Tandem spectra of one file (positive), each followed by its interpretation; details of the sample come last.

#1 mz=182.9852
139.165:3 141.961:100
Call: Likely inorganic or metal-containing ion. RT = 5.0 min Collision energy 35.

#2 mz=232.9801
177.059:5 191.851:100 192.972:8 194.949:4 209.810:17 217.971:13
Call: Likely inorganic or metal-containing ion. RT = 5.0 min Collision energy 35.

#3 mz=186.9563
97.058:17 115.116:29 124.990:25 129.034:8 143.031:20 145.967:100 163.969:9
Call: Likely inorganic or metal-containing ion. This scan alone may not settle the call. RT = 5.0 min Collision energy 35.

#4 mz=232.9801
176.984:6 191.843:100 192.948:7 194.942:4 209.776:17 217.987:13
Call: Likely inorganic or metal-containing ion. This scan alone may not settle the call. RT = 5.0 min Collision energy 35.

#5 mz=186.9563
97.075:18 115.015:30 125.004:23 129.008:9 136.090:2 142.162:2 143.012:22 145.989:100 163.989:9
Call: Likely inorganic or metal-containing ion. This scan alone may not settle the call. RT = 5.0 min Collision energy 35.

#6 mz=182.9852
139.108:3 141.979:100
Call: Likely inorganic or metal-containing ion. This scan alone may not settle the call. RT = 5.0 min Collision energy 35.

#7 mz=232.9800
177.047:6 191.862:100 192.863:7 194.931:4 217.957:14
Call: Likely inorganic or metal-containing ion. This scan alone may not settle the call. RT = 5.1 min Collision energy 35.

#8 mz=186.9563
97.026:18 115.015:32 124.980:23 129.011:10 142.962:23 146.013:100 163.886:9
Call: Likely inorganic or metal-containing ion. This scan alone may not settle the call. RT = 5.1 min Collision energy 35.

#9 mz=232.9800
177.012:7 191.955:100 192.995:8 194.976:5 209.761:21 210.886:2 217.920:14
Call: Likely inorganic or metal-containing ion. This scan alone may not settle the call. RT = 5.1 min Collision energy 35.

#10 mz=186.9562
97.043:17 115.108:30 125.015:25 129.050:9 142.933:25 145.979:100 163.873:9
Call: Likely inorganic or metal-containing ion. This scan alone may not settle the call. RT = 5.1 min Collision energy 35.

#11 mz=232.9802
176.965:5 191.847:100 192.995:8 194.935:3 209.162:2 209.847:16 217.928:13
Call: Likely inorganic or metal-containing ion. This scan alone may not settle the call. RT = 5.2 min Collision energy 35.

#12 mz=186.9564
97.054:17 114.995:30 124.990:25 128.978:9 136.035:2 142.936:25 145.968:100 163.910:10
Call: Likely inorganic or metal-containing ion. RT = 5.2 min Collision energy 35.

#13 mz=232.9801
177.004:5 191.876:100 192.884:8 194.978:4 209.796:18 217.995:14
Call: Likely inorganic or metal-containing ion. RT = 5.2 min Collision energy 35.

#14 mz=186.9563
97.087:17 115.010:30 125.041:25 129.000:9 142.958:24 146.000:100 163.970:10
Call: Likely inorganic or metal-containing ion. This scan alone may not settle the call. RT = 5.2 min Collision energy 35.

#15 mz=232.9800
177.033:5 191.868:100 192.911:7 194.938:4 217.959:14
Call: Likely inorganic or metal-containing ion. RT = 5.2 min Collision energy 35.

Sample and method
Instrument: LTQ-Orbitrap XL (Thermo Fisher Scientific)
Sample: blank injection
Title: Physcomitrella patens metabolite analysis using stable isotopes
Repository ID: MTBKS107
